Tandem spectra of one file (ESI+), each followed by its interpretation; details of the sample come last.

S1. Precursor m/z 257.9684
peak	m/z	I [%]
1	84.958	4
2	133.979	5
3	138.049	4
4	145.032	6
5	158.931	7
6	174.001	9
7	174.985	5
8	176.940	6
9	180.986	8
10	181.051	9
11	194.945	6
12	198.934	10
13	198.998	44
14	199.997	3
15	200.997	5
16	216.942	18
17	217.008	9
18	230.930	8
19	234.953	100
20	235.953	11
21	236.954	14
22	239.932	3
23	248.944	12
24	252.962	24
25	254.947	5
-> Likely inorganic or metal-containing ion. Estimated probability 0.80. Observed at 7 s.

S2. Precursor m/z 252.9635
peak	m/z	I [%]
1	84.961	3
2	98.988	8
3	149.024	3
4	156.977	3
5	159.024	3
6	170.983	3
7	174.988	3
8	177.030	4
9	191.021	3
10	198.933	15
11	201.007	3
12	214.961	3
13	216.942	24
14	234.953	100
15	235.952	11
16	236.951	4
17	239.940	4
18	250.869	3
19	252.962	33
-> Likely inorganic or metal-containing ion. Estimated probability 0.80. Observed at 7 s.

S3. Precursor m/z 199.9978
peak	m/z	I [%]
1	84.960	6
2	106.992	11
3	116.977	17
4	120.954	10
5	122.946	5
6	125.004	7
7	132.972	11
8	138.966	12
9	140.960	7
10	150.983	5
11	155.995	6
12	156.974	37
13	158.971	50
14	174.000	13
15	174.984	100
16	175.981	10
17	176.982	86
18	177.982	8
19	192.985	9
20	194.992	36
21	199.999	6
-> Likely inorganic or metal-containing ion. Estimated probability 0.80. Observed at 8 s.

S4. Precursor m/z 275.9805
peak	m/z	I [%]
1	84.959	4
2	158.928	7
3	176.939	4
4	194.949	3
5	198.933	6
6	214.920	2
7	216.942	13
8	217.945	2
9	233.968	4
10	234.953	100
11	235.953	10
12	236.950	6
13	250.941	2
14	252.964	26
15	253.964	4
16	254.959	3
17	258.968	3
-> Likely inorganic or metal-containing ion. Estimated probability 0.80. Observed at 11 s.

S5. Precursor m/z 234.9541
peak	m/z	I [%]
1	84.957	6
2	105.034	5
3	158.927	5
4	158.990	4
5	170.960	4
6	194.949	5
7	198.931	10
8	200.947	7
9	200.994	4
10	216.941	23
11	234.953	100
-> Likely inorganic or metal-containing ion. Estimated probability 0.80. Observed at 22 s.

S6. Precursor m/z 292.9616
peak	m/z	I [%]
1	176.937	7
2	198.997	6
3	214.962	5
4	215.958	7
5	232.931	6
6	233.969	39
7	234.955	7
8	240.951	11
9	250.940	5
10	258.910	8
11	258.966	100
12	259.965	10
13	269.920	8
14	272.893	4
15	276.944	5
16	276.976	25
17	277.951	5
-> Likely inorganic or metal-containing ion. Estimated probability 0.80. Observed at 26 s.

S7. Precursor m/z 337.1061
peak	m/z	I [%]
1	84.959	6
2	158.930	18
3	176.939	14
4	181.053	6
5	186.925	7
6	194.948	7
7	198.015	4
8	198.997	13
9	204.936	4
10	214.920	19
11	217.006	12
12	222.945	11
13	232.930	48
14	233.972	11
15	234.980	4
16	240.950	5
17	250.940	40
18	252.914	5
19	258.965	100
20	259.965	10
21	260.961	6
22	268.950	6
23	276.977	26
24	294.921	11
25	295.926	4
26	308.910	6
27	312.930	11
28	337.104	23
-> Best ion formula, uncertain: C18H18NaO5+. This ion alone may not settle the call. Some main peaks are unassigned, so the spectrum may be mixed. Observed at 36 s.

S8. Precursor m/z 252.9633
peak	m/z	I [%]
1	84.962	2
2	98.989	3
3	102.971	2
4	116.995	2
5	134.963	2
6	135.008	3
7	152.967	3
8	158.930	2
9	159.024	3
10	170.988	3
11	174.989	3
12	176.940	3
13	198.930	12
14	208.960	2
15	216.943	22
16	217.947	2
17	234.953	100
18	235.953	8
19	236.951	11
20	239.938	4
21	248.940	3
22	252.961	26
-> Likely inorganic or metal-containing ion. Estimated probability 0.80. Observed at 42 s.

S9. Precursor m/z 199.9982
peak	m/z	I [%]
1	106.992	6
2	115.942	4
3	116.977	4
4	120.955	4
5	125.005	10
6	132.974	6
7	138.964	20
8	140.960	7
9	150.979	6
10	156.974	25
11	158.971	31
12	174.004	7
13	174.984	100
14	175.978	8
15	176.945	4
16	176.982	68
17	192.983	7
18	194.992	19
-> Likely inorganic or metal-containing ion. Estimated probability 0.80. Observed at 42 s.

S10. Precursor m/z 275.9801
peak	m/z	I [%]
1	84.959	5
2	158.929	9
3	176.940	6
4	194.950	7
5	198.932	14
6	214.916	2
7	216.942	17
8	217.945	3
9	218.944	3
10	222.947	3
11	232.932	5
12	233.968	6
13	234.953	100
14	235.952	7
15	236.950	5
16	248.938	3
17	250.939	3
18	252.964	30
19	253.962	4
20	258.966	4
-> Likely inorganic or metal-containing ion. Estimated probability 0.80. Observed at 45 s.

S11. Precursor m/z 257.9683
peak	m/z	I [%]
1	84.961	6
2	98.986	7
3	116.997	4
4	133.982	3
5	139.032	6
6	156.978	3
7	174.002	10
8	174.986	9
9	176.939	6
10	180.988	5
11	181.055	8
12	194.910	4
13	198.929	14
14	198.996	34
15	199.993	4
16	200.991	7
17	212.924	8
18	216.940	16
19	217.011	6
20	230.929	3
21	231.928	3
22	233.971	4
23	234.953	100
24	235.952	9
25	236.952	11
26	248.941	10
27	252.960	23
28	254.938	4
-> Likely inorganic or metal-containing ion. Estimated probability 0.80. Observed at 50 s.

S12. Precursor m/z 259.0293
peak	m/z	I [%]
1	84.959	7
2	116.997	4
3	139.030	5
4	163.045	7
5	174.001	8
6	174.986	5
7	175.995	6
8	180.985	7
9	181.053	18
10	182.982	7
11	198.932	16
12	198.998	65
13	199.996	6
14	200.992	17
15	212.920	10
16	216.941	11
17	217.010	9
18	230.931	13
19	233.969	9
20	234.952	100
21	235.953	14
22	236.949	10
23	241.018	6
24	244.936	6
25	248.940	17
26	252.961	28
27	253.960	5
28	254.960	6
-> Likely inorganic or metal-containing ion. This scan alone may not settle the call. Estimated probability 0.78. Observed at 52 s.

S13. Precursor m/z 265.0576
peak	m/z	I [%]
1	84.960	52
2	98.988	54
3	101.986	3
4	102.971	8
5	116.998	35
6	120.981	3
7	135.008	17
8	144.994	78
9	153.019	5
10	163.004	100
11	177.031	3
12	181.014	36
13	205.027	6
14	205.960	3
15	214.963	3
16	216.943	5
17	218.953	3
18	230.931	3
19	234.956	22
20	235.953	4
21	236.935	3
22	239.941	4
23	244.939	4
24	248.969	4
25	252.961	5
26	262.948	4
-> Reads as calcium adduct ion (CaC6H18O7Na+). This scan alone may not settle the call. Estimated probability 0.85. Observed at 53 s.

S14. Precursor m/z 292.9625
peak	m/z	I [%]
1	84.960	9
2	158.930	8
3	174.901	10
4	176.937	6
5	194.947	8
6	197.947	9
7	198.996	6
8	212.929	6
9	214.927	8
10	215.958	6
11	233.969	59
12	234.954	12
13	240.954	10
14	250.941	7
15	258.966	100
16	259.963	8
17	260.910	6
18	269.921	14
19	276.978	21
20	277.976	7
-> Likely inorganic or metal-containing ion. Estimated probability 0.80. Observed at 58 s.

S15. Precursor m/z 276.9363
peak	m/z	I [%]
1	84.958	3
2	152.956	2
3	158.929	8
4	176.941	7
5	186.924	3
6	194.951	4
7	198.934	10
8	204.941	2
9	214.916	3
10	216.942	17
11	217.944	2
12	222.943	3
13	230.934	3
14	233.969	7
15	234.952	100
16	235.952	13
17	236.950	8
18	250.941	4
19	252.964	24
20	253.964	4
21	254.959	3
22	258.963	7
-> Likely inorganic or metal-containing ion. Estimated probability 0.80. Observed at 63 s.

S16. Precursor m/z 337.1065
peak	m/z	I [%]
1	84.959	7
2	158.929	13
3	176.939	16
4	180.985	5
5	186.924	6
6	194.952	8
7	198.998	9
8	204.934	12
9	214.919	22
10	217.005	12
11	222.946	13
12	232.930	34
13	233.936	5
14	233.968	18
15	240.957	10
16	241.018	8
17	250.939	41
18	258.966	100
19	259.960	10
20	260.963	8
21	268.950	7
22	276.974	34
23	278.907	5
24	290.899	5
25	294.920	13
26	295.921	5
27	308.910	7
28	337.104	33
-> Best ion formula, uncertain: C18H18NaO5+. This ion alone may not settle the call. Some main peaks are unassigned, so the spectrum may be mixed. Observed at 68 s.

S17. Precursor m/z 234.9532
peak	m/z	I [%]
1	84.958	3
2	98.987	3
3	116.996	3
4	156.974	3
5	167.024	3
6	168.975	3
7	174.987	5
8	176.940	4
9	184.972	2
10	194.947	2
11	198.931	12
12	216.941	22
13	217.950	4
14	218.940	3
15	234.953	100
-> Likely inorganic or metal-containing ion. This scan alone may not settle the call. Estimated probability 0.77. Observed at 71 s.

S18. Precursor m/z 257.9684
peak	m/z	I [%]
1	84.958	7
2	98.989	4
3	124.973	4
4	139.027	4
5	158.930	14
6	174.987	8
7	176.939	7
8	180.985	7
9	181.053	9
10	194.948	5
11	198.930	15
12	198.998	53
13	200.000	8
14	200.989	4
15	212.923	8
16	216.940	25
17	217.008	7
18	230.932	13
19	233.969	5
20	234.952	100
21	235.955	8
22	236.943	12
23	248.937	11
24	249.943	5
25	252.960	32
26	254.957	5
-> Likely inorganic or metal-containing ion. Estimated probability 0.80. Observed at 72 s.

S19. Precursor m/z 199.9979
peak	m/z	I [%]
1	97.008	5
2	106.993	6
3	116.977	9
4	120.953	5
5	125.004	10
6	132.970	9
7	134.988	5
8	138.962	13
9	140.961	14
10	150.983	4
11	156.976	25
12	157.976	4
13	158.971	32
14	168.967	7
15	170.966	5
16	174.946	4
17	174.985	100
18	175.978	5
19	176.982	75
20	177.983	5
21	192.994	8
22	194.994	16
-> Likely inorganic or metal-containing ion. Estimated probability 0.80. Observed at 74 s.

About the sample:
Acquired on: impact
Sample metadata: method: C18 RP-UHPLC, positive mode, Bruker Maxis Impact; run type: blank
Dataset: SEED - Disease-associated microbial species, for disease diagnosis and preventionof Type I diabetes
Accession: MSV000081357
